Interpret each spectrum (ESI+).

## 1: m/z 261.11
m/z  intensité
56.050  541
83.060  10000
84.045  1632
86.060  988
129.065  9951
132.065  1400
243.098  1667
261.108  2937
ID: Fragments with one fitting formula: 86.060 C4H8NO+, 84.045 C4H6NO+, 83.060 C4H7N2+, 56.050 C3H6N+. Commonly read as 84.045 (glutamate or glutamine fragment), though other structures fit. Retention time: 739 s.

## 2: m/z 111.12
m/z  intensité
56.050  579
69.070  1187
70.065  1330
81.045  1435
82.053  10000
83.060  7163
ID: Unassigned. Retention time: 739 s.

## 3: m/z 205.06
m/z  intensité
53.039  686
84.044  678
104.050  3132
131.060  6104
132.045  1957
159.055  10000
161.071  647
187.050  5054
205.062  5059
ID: Fragments with one fitting formula: 131.060 C8H7N2+, 104.050 C7H6N+, 84.044 C4H6NO+, 53.039 C4H5+. Retention time: 739 s.

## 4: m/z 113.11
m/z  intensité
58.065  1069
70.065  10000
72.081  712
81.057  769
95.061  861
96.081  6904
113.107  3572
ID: No annotation. Retention time: 740 s.

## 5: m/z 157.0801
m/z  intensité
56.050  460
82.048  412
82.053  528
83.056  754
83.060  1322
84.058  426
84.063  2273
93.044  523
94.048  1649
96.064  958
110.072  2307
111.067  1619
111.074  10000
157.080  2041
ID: Ion formula C6H10N3O2+; adduct and structure open. What was isolated is the M+1 isotope of that ion. Retention time: 740 s.

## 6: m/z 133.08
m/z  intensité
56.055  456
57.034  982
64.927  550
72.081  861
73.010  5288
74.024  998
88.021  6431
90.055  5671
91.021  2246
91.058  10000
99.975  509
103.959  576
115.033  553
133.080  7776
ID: Ion formula C4H10N3O2+; adduct and structure open. What was isolated is the M+1 isotope of that ion. Retention time: 740 s.

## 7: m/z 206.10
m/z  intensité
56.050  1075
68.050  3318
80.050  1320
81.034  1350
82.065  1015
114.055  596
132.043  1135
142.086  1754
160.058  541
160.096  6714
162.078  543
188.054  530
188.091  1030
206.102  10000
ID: Fragments with one fitting formula: 160.096 C7H14NO3+, 82.065 C5H8N+, 80.050 C5H6N+, 68.050 C4H6N+, 56.050 C3H6N+. Retention time: 740 s.

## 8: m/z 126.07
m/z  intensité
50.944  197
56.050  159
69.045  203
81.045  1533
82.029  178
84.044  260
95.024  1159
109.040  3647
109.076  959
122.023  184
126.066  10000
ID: Unassigned. Retention time: 741 s.

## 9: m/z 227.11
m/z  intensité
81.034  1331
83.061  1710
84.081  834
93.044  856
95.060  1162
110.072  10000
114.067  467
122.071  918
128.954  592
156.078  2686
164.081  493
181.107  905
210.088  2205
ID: Fragments with one fitting formula: 83.061 C4H7N2+, 81.034 C5H5O+. Retention time: 741 s.

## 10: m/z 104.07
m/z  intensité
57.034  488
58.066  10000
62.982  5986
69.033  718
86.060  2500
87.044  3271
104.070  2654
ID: Fragments with one fitting formula: 87.044 C4H7O2+, 86.060 C4H8NO+, 58.066 C3H8N+. Retention time: 742 s.

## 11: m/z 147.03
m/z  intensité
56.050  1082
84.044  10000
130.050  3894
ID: Fragments with one fitting formula: 84.044 C4H6NO+. Commonly read as 84.044 (glutamate or glutamine fragment), though other structures fit. Retention time: 742 s.

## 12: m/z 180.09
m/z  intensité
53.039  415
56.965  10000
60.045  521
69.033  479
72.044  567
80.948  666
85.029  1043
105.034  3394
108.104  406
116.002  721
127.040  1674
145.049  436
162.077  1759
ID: Fragments with one fitting formula: 72.044 C3H6NO+, 60.045 C2H6NO+. Retention time: 742 s.

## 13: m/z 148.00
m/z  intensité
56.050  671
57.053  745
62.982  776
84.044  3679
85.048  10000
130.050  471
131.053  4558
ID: Reads as inorganic or metal-containing ion. A better scan would help confirm this. (p = 0.75). Retention time: 742 s.

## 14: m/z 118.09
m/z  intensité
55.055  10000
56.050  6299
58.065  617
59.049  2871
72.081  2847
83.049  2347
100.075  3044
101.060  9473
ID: Unassigned. Retention time: 743 s.

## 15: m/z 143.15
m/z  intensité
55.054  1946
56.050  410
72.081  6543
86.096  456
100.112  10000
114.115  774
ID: The ion at 72.081 would be the monomer if this is a proton-bound dimer. Retention time: 743 s.

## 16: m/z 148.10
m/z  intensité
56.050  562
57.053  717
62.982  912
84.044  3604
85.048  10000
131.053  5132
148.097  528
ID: Not annotated. Retention time: 743 s.

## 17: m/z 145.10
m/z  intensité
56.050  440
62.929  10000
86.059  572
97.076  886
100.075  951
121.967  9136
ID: No annotation. Retention time: 744 s.

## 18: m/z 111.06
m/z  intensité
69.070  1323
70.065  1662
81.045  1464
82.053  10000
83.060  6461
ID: Unassigned. Retention time: 744 s.

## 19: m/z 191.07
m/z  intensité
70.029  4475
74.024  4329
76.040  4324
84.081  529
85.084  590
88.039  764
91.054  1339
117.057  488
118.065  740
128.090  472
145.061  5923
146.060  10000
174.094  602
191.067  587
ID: Fragments with one fitting formula: 118.065 C8H8N+, 91.054 C7H7+, 84.081 C5H10N+, 70.029 C3H4NO+. Retention time: 746 s.

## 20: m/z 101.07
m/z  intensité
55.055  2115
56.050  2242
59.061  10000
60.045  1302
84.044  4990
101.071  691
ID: Fragments with one fitting formula: 84.044 C4H6NO+, 60.045 C2H6NO+, 59.061 C2H7N2+, 56.050 C3H6N+, 55.055 C4H7+. Commonly read as 84.044 (glutamate or glutamine fragment), though other structures fit. Retention time: 748 s.

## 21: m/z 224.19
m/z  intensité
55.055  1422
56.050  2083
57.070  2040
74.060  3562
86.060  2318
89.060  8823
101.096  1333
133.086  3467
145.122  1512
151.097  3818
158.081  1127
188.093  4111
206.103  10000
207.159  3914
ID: Unassigned. Retention time: 748 s.

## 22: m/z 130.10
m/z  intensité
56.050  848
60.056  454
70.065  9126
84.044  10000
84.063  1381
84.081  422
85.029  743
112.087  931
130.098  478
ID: Unassigned. Retention time: 749 s.

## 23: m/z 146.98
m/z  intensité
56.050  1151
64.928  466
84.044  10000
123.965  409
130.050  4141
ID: Unassigned. Retention time: 749 s.

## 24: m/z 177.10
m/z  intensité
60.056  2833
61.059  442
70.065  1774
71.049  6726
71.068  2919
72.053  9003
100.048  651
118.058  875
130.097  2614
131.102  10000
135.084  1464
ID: Fragments with one fitting formula: 130.097 C5H12N3O+, 71.049 C4H7O+, 70.065 C4H8N+. Commonly read as 70.065 (proline immonium), though other structures fit. Retention time: 751 s.

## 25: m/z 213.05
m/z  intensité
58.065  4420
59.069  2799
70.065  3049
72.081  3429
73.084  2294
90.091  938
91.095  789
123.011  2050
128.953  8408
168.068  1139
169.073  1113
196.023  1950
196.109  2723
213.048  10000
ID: Fragments with one fitting formula: 70.065 C4H8N+, 58.065 C3H8N+. Commonly read as 70.065 (proline immonium), though other structures fit. Retention time: 751 s.

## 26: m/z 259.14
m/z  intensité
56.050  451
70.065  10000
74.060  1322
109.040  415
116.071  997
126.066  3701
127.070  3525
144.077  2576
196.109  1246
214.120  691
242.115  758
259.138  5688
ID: Fragments with one fitting formula: 144.077 C5H10N3O2+, 126.066 C5H8N3O+, 116.071 C5H10NO2+, 74.060 C3H8NO+, 70.065 C4H8N+. Commonly read as 70.065 (proline immonium), though other structures fit. Retention time: 751 s.

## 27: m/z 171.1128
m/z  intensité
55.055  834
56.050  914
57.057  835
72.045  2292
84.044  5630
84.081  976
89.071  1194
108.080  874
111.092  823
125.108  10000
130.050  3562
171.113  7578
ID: Fragments with one fitting formula: 125.108 C7H13N2+, 111.092 C6H11N2+, 108.080 C7H10N+, 89.071 C3H9N2O+, 84.081 C5H10N+, 84.044 C4H6NO+, 72.045 C3H6NO+, 56.050 C3H6N+, 55.055 C4H7+. Commonly read as 84.044 (glutamate or glutamine fragment), though other structures fit. Retention time: 752 s.

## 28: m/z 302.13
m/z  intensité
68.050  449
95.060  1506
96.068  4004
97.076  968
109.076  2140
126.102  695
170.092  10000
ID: Fragments with one fitting formula: 170.092 C7H12N3O2+, 109.076 C6H9N2+, 97.076 C5H9N2+, 95.060 C5H7N2+. Retention time: 752 s.

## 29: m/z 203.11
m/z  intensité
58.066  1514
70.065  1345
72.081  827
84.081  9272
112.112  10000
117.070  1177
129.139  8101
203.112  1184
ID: Fragments with one fitting formula: 129.139 C7H17N2+. Retention time: 752 s.

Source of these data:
Sample origin: Homo sapiens
Mass spectrometer: Q Exactive
Preparation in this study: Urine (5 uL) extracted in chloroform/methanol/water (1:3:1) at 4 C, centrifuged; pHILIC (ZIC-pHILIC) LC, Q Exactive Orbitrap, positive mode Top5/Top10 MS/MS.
Extract: chloroform/methanol/water (1:3:1)
Clinical group: resistant hypertension patients
Material: urine
Method: pHILIC, Q Exactive, positive mode MS/MS
Smoking: NonSmoker
Project: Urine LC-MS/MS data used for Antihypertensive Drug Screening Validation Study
